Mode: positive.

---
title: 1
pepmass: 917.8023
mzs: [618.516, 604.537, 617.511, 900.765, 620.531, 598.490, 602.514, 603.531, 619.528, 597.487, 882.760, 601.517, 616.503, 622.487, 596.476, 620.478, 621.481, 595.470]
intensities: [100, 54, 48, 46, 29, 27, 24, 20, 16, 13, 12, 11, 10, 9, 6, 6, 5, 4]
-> Best ion formula, uncertain: C57H106NO7+. What was isolated is the M+1 isotope of that ion. Retention 9.6 min.

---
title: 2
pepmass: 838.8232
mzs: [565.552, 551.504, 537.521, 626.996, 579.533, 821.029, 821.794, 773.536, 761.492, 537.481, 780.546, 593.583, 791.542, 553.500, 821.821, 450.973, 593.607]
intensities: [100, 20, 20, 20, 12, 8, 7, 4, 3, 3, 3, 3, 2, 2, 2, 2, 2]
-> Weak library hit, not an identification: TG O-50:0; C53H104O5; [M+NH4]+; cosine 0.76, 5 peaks. No confident formula. Retention 11.3 min.

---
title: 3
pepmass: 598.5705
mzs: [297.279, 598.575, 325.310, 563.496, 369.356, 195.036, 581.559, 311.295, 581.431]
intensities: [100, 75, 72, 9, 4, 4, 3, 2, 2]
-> Ion C37H76NO4+, likely [M+NH4]+ of C37H72O4; structure open. Retention 9.4 min.
Peak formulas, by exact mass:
598.575 = C37H76NO4+ (precursor)
325.310 = C21H41O2+
297.279 = C19H37O2+
Candidates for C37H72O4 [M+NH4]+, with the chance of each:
2-hexadecanoyloxypropyl octadecanoate, CCCCCCCCCCCCCCCCCC(=O)OCC(C)OC(=O)CCCCCCCCCCCCCCC: 23%
1-hexadecanoyloxypropan-2-yl octadecanoate, CCCCCCCCCCCCCCCCCC(=O)OC(C)COC(=O)CCCCCCCCCCCCCCC: 17%
3-hexadecanoyloxypropyl octadecanoate, CCCCCCCCCCCCCCCCCC(=O)OCCCOC(=O)CCCCCCCCCCCCCCC: 3%
something else: 57%

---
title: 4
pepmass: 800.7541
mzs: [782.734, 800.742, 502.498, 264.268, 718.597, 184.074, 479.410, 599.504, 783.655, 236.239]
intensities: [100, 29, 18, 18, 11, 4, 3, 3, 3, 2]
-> Ion C52H98NO4+, likely [M+H]+ of C52H97NO4; structure open. Retention 9.5 min.
Peak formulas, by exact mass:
800.742 = C52H98NO4+ (precursor)
782.734 = C52H96NO3+
502.498 = C34H64NO+
264.268 = C18H34N+
Candidates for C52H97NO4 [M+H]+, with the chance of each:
CCCCCC=CCC=CCCCCCCCC(=O)OCC(NC(=O)CCCCCCCCCCCCCCC)C(O)C=CCCCCCCCCCCCCC (in silico): 17%
something else: 83%

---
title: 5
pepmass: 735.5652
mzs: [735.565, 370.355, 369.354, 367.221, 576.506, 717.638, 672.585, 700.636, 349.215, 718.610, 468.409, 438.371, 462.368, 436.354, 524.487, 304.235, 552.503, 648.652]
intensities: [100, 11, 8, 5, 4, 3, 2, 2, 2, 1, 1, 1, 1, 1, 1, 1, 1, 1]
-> Composition C49H76NaO3+; not identified further. This ion alone may not settle the call. Retention 9.2 min.

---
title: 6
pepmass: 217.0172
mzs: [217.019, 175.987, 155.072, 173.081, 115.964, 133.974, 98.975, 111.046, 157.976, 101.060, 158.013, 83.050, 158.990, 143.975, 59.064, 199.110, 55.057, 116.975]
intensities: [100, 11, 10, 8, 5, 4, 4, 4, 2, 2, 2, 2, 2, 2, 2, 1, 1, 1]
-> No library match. No confident formula. By mass alone: 83.050 C5H7O+. Retention 11.3 min.

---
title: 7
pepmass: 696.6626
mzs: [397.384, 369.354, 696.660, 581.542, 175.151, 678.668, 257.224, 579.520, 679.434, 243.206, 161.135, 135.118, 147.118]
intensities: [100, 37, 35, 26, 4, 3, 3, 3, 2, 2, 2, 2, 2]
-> Tentatively the lipid CE 20:1 (C47H82O2, [M+NH4]+). This scan alone may not settle the call. Retention 11.3 min.
Peak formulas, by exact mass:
696.660 = C47H86NO2+ (precursor)
397.384 = C29H49+
369.354 = C27H45+

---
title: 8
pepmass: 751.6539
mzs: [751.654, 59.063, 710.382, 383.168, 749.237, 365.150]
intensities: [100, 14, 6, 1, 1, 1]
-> Best ion formula, uncertain: C45H87N2O6+. This ion alone may not settle the call. Retention 9.2 min.

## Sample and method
Run type: pooled QC
Method: positive mode
Project: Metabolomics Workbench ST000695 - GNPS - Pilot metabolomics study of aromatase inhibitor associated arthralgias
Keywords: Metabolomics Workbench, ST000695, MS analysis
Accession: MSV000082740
